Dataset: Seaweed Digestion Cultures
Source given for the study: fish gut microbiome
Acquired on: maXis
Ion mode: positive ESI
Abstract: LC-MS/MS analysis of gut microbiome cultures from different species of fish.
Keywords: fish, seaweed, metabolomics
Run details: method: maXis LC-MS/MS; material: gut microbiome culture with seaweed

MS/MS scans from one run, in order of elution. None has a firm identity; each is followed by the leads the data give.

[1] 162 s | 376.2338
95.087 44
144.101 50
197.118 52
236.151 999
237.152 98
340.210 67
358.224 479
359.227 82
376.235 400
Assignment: Losses from the precursor: H2O to 358.224. Assigned ions: 358.224 C18H32NO6+, 236.151 C10H22NO5+, 197.118 C11H17O3+. Tentatively the lipid LDGTS 8:1;O (C18H33NO7, [M+H]+). Estimated probability 0.66.

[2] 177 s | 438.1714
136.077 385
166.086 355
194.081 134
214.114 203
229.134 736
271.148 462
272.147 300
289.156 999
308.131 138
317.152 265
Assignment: C20H28N3O6S+; most likely C20H27N3O6S as [M+H]+. No structure assigned. This scan alone may not settle the call. Estimated probability 0.81.

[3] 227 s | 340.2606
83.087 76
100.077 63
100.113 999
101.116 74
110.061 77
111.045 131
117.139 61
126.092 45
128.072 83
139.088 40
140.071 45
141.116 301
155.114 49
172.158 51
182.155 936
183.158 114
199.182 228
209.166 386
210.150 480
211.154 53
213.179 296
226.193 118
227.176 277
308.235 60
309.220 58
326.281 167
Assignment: Fragments: 182.155 C11H20NO+, 100.113 C6H14N+. Tentative composition C18H34N3O3+. Estimated probability 0.61.
Ranked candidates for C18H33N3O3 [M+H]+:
O=C1CCCCCNC(=O)CCCCC(=O)NCCCCCCN1 (in silico) (23%)
something else (77%)

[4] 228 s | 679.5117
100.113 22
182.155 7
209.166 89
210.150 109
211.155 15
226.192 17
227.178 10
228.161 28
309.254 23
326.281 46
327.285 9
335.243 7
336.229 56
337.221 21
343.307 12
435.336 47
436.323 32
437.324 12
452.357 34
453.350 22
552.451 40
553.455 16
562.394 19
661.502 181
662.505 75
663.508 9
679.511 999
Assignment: Losses from the precursor: H2O to 661.502. Tentatively O=C1CCCCC(=O)NCCCCCCNC(=O)CCCCC(=O)NCCCCCCNC(=O)CCCCC(=O)NCCCCCCN1 (C36H66N6O6, [M+H]+). Estimated probability 0.60.
Ranked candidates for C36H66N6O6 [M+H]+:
O=C1CCCCC(=O)NCCCCCCNC(=O)CCCCC(=O)NCCCCCCNC(=O)CCCCC(=O)NCCCCCCN1 (60%)
something else (40%)

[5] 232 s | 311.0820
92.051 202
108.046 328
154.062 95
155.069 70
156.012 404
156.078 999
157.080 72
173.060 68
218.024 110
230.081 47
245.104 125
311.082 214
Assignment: Likely Sulfadimethoxine, COc1cc(NS(=O)(=O)c2ccc(N)cc2)nc(OC)n1 (C12H14N4O4S, [M+H]+). Likely class: Benzene and substituted derivatives. Estimated probability 0.79.
Ranked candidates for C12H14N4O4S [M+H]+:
Sulfadimethoxine, COc1cc(NS(=O)(=O)c2ccc(N)cc2)nc(OC)n1 (79%)
sulphamoprine, COc1cc(OC)nc(NS(=O)(=O)c2ccc(N)cc2)n1 (9%)
Sulfadoxine, COc1ncnc(NS(=O)(=O)c2ccc(N)cc2)c1OC (5%)
something else (7%)

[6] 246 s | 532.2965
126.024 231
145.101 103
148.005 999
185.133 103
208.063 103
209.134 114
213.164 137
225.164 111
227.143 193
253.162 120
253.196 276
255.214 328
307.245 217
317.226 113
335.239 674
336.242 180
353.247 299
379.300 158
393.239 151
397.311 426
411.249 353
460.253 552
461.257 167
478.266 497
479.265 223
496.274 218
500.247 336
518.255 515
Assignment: Losses from the precursor: 3 H2O to 478.266. Main product ions: 460.253 C26H38NO4S+, 335.239 C24H31O+. Tentative composition C26H46NO8S+. Estimated probability 0.57.

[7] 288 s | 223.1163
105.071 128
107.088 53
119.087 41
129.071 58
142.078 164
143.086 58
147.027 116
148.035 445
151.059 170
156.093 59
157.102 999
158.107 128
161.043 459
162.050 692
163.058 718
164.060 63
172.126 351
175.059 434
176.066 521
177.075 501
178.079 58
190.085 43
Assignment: Losses from the precursor: C2H6O to 177.075. Assigned ions: 177.075 C11H13S+, 163.058 C10H11S+, 161.043 C10H9S+, 157.102 C12H13+. Tentative composition C13H19OS+. Estimated probability 0.69.

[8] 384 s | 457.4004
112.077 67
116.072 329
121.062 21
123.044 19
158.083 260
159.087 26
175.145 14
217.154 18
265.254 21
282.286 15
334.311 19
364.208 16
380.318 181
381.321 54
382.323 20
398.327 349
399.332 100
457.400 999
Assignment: Losses from the precursor: C3H9N to 398.327. By mass alone: 158.083 C7H12NO3+, 116.072 C5H10NO2+. Ranked ion formulas (unconfirmed): C26H53N2O4+, score 0.42.

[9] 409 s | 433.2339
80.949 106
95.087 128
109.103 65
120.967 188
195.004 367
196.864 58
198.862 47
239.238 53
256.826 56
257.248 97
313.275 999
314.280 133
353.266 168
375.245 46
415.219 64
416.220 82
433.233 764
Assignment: Assigned ions: 195.004 C3H9NaO6P+, 95.087 C7H11+. The ion is C19H39NaO7P+.

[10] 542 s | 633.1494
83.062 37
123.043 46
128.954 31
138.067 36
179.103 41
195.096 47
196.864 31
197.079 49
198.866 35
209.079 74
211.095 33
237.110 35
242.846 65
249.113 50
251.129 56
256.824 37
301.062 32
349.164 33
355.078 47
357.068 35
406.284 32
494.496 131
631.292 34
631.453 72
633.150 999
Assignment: By mass alone: 138.067 C6H8N3O+, 83.062 C4H7N2+.

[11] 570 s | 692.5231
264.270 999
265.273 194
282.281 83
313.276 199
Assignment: Ranked ion formulas (unconfirmed): C39H70N3O7+, score 0.11.

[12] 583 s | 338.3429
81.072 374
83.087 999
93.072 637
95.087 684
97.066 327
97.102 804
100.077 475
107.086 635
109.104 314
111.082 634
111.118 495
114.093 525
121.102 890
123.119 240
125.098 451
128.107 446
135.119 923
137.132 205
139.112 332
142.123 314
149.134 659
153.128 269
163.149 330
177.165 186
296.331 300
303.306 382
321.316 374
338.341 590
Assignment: Losses from the precursor: NH3 to 321.316, H2O + NH3 to 303.306. Fragments: 135.119 C10H15+, 121.102 C9H13+, 97.102 C7H13+, 83.087 C6H11+. C22H44NO+; most likely C22H43NO as [M+H]+. No structure assigned. Estimated probability 0.96.

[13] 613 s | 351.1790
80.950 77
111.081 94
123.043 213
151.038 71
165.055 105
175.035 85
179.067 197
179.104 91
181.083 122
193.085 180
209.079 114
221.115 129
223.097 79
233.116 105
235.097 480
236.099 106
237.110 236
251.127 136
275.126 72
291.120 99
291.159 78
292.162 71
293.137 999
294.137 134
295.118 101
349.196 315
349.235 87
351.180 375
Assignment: Losses from the precursor: C4H8 to 295.118. Fragments: 293.137 C14H22NaO5+, 235.097 C11H16NaO4+. C17H28NaO6+; most likely C17H28O6 as [M+Na]+. No structure assigned. Estimated probability 0.82.

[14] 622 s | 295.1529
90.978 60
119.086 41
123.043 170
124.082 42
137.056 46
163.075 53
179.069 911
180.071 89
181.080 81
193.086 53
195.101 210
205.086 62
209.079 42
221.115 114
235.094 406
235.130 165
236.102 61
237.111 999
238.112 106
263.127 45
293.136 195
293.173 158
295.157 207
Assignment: Main product ions: 237.111 C11H18NaO4+, 235.094 C11H16NaO4+, 179.069 C8H12NaO3+. Tentative composition C14H24NaO5+. Estimated probability 0.80.
Ranked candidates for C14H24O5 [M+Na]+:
1,2-bis[(4S)-2,2-dimethyl-1,3-dioxolan-4-yl]but-3-en-2-ol, C=CC(O)(CC1COC(C)(C)O1)C1COC(C)(C)O1 (16%)
something else (84%)

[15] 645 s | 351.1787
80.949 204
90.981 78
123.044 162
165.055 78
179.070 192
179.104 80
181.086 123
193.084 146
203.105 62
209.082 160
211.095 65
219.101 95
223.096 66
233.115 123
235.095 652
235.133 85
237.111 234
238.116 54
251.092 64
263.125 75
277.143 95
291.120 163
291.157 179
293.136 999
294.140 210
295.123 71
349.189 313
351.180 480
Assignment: Losses from the precursor: C2H4O2 to 291.157. Peaks explained: 293.136 C14H22NaO5+, 235.095 C11H16NaO4+. C17H28NaO6+; most likely C17H28O6 as [M+Na]+. No structure assigned. Estimated probability 0.80.

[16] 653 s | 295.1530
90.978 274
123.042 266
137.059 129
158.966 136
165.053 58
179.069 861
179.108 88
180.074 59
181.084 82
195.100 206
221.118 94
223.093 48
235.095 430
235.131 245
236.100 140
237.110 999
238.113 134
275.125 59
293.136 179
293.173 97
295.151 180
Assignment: Fragments: 237.110 C11H18NaO4+, 235.095 C11H16NaO4+, 179.069 C8H12NaO3+. Tentative composition C14H24NaO5+. Estimated probability 0.80.
Ranked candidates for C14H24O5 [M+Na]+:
1,2-bis[(4S)-2,2-dimethyl-1,3-dioxolan-4-yl]but-3-en-2-ol, C=CC(O)(CC1COC(C)(C)O1)C1COC(C)(C)O1 (16%)
something else (84%)

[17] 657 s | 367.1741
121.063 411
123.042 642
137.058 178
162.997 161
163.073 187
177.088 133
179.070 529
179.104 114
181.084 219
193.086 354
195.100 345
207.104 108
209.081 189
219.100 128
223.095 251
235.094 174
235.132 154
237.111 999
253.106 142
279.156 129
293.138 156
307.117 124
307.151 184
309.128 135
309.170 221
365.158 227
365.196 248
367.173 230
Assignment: Losses from the precursor: C5H8O4 to 235.132. Tentative composition C17H28NaO7+. This spectrum alone may not be enough to confirm it. Estimated probability 0.70.

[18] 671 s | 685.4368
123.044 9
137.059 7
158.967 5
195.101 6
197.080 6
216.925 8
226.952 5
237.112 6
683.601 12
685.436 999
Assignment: The ion is C42H63NaO4P+. This ion alone may not settle the call.

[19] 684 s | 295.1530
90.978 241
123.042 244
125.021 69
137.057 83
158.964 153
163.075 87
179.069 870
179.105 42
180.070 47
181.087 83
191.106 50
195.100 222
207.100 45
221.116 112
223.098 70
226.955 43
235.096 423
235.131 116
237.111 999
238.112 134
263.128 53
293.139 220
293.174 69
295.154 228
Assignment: Main product ions: 237.111 C11H18NaO4+, 235.096 C11H16NaO4+, 179.069 C8H12NaO3+. Tentative composition C14H24NaO5+. Estimated probability 0.80.
Ranked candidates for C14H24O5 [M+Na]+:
1,2-bis[(4S)-2,2-dimethyl-1,3-dioxolan-4-yl]but-3-en-2-ol, C=CC(O)(CC1COC(C)(C)O1)C1COC(C)(C)O1 (16%)
something else (84%)
